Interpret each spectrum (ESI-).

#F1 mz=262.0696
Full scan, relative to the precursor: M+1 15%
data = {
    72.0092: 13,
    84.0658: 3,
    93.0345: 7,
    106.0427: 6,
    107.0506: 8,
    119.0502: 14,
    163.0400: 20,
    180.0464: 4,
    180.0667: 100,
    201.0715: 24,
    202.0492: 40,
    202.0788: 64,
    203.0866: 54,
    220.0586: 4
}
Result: Neutral losses: C2H4O2 to 202.0492. Fragments with one fitting formula: 107.0506 C7H7O-, 93.0345 C6H5O-, 72.0092 C2H2NO2-. No formula scored well. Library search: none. RT 3.1 min. Collision energy 40.

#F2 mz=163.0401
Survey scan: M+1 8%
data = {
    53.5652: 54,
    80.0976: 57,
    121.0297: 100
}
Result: Neutral losses: C2H2O to 121.0297. Composition C9H7O3-; not identified further. A better scan would help confirm this. Much of the strong signal is not assigned to this ion. RT 3.1 min. Collision energy 30.

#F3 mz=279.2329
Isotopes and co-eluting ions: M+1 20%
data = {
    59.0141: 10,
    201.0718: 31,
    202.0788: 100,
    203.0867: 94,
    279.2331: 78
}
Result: Ion formula probably C18H31O2-. Much of the strong signal is not assigned to this ion. RT 3.1 min. Collision energy 40.

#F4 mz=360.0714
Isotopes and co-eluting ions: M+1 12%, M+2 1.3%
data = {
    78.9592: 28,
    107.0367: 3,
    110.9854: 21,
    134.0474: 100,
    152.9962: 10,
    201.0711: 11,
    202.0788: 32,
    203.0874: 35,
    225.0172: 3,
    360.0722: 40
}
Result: Fragments: 134.0474 C5H4N5-, 110.9854 CH4O4P-, 78.9592 O3P-. [M-H]- of C11H16N5O7P; best candidate, uncertain: COP(=O)(O)OCC1OC(n2cnc3c(N)ncnc32)C(O)C1O. Likely class: Purine nucleotides. (p = 0.57). RT 3.1 min. Collision energy 40.
Ranked candidates for C11H16N5O7P [M-H]-: COP(=O)(O)OCC1OC(n2cnc3c(N)ncnc32)C(O)C1O 57%; other 43%

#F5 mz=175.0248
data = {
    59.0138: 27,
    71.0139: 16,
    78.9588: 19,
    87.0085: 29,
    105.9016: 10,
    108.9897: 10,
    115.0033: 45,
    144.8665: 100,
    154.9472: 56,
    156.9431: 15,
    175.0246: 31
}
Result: Neutral losses: C2H4O2 to 115.0033. Fragments: 115.0033 C4H3O4-, 87.0085 C3H3O3-, 59.0138 C2H3O2-. Composition C6H7O6-; not identified further. The spectrum may be mixed. RT 3.2 min. Collision energy 30.

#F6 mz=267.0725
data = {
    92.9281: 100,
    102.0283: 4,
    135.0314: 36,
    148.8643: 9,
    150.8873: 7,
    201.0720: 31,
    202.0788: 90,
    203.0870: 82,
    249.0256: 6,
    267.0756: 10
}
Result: Neutral losses: C5H8O4 to 135.0314. Fragments with one fitting formula: 135.0314 C5H3N4O-. No formula scored well. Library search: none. The spectrum may be mixed. RT 3.2 min. Collision energy 50.

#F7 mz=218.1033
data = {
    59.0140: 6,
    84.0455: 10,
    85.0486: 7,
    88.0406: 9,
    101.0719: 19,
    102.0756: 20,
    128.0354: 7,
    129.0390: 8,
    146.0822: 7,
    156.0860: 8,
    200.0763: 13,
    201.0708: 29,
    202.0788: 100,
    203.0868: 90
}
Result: Peaks explained: 146.0822 C6H12NO3-, 88.0406 C3H6NO2-, 84.0455 C4H6NO-. Composition C9H16NO5-; not identified further. Much of the strong signal is not assigned to this ion. RT 3.2 min. Collision energy 50.

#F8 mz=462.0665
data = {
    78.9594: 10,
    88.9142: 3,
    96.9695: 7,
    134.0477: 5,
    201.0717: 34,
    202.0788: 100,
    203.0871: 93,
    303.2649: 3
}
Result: Reads as copper adduct ion (CuC14H25NO12-). (p = 0.53). RT 3.3 min. Collision energy 50.

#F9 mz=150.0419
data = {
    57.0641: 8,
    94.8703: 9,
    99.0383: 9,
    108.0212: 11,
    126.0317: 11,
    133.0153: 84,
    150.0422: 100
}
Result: Neutral losses: NH3 to 133.0153. No formula scored well. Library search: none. RT 3.3 min. Collision energy 30.

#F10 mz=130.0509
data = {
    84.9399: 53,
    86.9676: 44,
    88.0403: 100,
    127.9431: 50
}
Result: Neutral losses: C2H2O to 88.0403. Composition C5H8NO3-; not identified further. The spectrum may be mixed. RT 3.3 min. Collision energy 40.

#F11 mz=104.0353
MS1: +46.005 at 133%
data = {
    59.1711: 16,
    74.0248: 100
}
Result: Neutral losses: CH2O to 74.0248. Ion C3H6NO3-, likely [M-H]- of C3H7NO3; structure open. A better scan would help confirm this. (p = 0.90). RT 3.3 min. Collision energy 50.
Ranked candidates for C3H7NO3 [M-H]-: SERINE, NC(CO)C(=O)O 33%; other 67%

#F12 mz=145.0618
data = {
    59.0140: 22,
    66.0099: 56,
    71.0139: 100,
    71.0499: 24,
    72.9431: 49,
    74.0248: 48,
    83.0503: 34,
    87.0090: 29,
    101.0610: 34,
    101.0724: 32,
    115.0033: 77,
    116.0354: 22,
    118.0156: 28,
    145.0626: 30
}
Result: Neutral losses: CO2 to 101.0724. Assigned ions: 101.0724 C4H9N2O-, 87.0090 C3H3O3-, 74.0248 C2H4NO2-, 71.0139 C3H3O2-. Ion C5H9N2O3-, likely [M-H]- of C5H10N2O3; structure open. RT 3.3 min. Collision energy 30.

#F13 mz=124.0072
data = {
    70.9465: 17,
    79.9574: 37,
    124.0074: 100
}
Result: Ion C2H6NO3S-, likely [M-H]- of C2H7NO3S; structure open. A better scan would help confirm this. (p = 0.91). RT 3.4 min. Collision energy 30.
Ranked candidates for C2H7NO3S [M-H]-: Taurine, NCCS(=O)(=O)O 43%; N-hydroxyethanesulfonimidic acid, CCS(=O)(O)=NO 5%; dimethylsulfamic acid, CN(C)S(=O)(=O)O 4%; 1-aminoethanesulfonic acid, CC(N)S(=O)(=O)O 3%; other 45%

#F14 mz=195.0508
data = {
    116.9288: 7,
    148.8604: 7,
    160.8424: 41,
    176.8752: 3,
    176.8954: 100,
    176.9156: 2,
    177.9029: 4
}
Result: Ion formula probably C6H11O7-. RT 3.4 min. Collision energy 30.

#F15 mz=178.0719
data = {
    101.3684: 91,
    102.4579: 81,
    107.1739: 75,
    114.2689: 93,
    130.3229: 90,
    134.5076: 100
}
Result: Composition C6H12NO5-; not identified further. A better scan would help confirm this. Much of the strong signal is not assigned to this ion. RT 3.4 min. Collision energy 30.

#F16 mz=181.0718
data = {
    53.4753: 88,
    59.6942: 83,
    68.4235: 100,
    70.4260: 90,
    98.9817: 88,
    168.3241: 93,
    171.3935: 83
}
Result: Composition C6H13O6-; not identified further. A better scan would help confirm this. Much of the strong signal is not assigned to this ion. RT 3.5 min. Collision energy 40.

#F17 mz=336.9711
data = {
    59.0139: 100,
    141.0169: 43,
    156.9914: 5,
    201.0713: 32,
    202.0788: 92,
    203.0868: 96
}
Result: Reads as salt cluster ion (C8H12O8NaK2-). (p = 0.80). RT 3.5 min. Collision energy 40.

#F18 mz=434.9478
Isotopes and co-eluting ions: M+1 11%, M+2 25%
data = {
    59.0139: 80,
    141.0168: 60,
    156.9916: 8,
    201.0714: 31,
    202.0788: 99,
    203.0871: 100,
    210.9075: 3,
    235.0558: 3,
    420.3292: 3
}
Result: Reads as salt cluster ion (C8H15O12PNaK2-). (p = 0.79). RT 3.5 min. Collision energy 40.

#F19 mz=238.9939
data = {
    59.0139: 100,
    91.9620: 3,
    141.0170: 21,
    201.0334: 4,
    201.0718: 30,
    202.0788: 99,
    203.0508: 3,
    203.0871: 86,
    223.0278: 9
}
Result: Neutral losses: H3PO4 to 141.0170. Reads as salt cluster ion (C4H9O8PNa-). (p = 0.92). RT 3.5 min. Collision energy 40.

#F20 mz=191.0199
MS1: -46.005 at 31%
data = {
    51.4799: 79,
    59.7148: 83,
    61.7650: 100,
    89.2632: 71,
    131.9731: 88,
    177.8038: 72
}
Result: Composition C6H7O7-; not identified further. A better scan would help confirm this. Much of the strong signal is not assigned to this ion. RT 3.6 min. Collision energy 30.

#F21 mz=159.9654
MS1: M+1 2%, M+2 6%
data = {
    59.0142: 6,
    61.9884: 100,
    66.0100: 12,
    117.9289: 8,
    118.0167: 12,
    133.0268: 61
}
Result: Reads as salt cluster ion (C2H3NO5K-). A better scan would help confirm this. (p = 0.95). RT 3.6 min. Collision energy 40.

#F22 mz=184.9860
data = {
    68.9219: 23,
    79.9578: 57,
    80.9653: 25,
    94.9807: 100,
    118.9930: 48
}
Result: Reads as inorganic or metal-containing ion. (p = 0.65) The spectrum may be mixed. RT 3.7 min. Collision energy 50.

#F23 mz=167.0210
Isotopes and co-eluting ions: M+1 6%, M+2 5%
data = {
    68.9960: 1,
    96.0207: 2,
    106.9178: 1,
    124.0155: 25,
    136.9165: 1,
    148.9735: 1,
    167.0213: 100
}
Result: Neutral losses: HNCO to 124.0155. Fragments: 124.0155 C4H2N3O2-, 96.0207 C3H2N3O-. [M-H]- of C5H4N4O3; best candidate, uncertain: Uric acid, O=c1[nH]c(=O)c2[nH]c(O)nc2[nH]1. (p = 0.64). RT 3.8 min. Collision energy 20.
Ranked candidates for C5H4N4O3 [M-H]-: Uric acid, O=c1[nH]c(=O)c2[nH]c(O)nc2[nH]1 64%; 7-oxido-3,7-dihydropurin-7-ium-2,6-dione, O=c1[nH]c2c(c(=O)[nH]1)[NH+]([O-])C=N2 10%; 2,4-dihydro-1H-pyrazolo[4,3-d]pyrimidine-3,5,7-trione, O=c1[nH]c(=O)c2[nH][nH]c(=O)c2[nH]1 6%; 9-hydroxy-3H-purine-2,6-dione, O=c1[nH]c(=O)c2ncn(O)c2[nH]1 4%; other 16%

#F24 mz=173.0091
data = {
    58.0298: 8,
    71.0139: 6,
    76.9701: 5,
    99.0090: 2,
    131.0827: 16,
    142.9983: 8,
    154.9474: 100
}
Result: Composition C6H5O6-; not identified further. Much of the strong signal is not assigned to this ion. The spectrum may be mixed. RT 3.8 min. Collision energy 40.

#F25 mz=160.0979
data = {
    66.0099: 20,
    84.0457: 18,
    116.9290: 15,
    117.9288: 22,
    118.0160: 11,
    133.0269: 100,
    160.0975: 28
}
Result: Ion formula probably C7H14NO3-. A better scan would help confirm this. The spectrum may be mixed. RT 3.8 min. Collision energy 30.

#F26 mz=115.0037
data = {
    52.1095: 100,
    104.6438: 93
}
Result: Composition C4H3O4-; not identified further. A better scan would help confirm this. RT 3.9 min. Collision energy 10.

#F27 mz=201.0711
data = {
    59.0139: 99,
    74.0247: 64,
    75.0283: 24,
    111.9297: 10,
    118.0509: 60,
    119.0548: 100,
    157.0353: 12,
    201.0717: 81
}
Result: Fragments with one fitting formula: 74.0247 C2H4NO2-, 59.0139 C2H3O2-. No formula scored well. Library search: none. RT 3.9 min. Collision energy 40.

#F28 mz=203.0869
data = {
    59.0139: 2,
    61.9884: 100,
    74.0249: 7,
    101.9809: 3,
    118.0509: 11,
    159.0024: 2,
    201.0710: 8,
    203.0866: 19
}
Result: Fragments with one fitting formula: 74.0249 C2H4NO2-. No formula scored well. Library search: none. RT 3.9 min. Collision energy 40.

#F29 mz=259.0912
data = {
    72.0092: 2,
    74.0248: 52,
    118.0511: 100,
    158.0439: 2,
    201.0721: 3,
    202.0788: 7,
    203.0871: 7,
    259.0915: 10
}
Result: Fragments with one fitting formula: 118.0511 C4H8NO3-, 74.0248 C2H4NO2-. No formula scored well. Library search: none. RT 3.9 min. Collision energy 40.

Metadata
MS platform: Thermo Orbitrap Exploris 120
Run type: pooled QC
Sample: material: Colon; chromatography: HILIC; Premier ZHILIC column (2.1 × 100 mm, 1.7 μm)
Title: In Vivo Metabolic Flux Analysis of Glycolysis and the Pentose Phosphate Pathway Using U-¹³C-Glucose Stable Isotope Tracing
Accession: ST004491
